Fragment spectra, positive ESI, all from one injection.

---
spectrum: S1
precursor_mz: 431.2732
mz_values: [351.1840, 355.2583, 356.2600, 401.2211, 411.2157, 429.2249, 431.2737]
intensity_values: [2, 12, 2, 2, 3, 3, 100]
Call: Tentative composition C24H40NaO5+. A better scan would help confirm this. Retention 5.2 min.

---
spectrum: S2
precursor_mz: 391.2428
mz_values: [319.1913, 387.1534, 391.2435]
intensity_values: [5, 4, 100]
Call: Tentative composition C21H36NaO5+. A better scan would help confirm this. Retention 6.3 min.

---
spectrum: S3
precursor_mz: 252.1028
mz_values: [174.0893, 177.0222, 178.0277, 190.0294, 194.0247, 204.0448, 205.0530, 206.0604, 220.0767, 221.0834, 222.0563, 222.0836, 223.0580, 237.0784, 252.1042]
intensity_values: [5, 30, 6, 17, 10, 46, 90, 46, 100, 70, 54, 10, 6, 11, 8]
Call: Reads as metal adduct ion. Retention 5.0 min.

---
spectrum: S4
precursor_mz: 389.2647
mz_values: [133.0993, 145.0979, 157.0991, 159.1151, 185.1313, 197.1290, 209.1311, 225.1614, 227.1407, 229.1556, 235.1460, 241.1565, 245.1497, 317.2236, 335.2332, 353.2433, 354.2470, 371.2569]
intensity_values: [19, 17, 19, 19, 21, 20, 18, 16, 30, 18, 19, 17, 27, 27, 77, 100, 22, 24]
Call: The ion is C24H37O4+. A better scan would help confirm this. Retention 4.9 min.

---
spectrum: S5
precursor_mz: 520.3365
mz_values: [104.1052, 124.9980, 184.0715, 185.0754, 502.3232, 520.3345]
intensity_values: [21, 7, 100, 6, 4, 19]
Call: Assigned ions: 502.3232 C26H49NO6P+, 184.0715 C5H15NO4P+, 124.9980 C2H6O4P+, 104.1052 C5H14NO+. A weak lead: LPC 18:2, C26H50NO7P, [M+H]+. Retention 6.3 min.

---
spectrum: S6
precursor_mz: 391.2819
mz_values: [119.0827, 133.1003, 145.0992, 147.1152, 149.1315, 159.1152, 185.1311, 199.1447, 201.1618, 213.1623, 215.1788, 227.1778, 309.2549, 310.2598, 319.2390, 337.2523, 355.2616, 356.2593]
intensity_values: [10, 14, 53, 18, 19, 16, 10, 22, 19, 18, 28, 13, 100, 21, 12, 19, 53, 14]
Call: Likely formula C24H38O4 ([M+H]+, ion C24H39O4+). Likely class: Steroids and steroid derivatives. A better scan would help confirm this. Retention 5.7 min.
Ranked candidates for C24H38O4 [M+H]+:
  Apocholic acid, CC(CCC(=O)O)C1CCC2=C3CCC4CC(O)CCC4(C)C3CC(O)C21C 0.30
  CC(CCC(=O)O)C1CCC2C3CCC4CCCCC4(C)C3C(=O)C(O)C12C 0.07
  3beta-Hydroxy-11-oxo-5beta-cholan-24-oic Acid, CC(CCC(=O)O)C1CCC2C3CCC4CC(O)CCC4(C)C3C(=O)CC12C 0.05
  3a,7k-chenodeoxy-cholic-acid, CC(CCC(=O)O)C1CCC2C3C(=O)CC4CC(O)CCC4(C)C3CCC12C 0.04
  not listed 0.54

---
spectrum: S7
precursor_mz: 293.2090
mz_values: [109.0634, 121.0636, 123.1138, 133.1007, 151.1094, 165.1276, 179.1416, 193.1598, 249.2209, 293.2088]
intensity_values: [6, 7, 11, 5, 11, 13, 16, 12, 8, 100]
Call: Tentative composition C18H29O3+. A better scan would help confirm this. Retention 6.3 min.

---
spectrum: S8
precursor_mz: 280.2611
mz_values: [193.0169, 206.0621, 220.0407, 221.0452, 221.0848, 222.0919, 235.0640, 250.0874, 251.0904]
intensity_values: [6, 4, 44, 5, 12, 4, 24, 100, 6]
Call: Tentative composition C18H34NO+. A better scan would help confirm this. Much of the strong signal is not assigned to this ion. Retention 6.0 min.

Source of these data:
Source: Mus musculus
Acquired on: impact
Method: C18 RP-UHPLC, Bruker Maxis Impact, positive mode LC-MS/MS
Tags: GNPS, Metabolomics, mus musculus
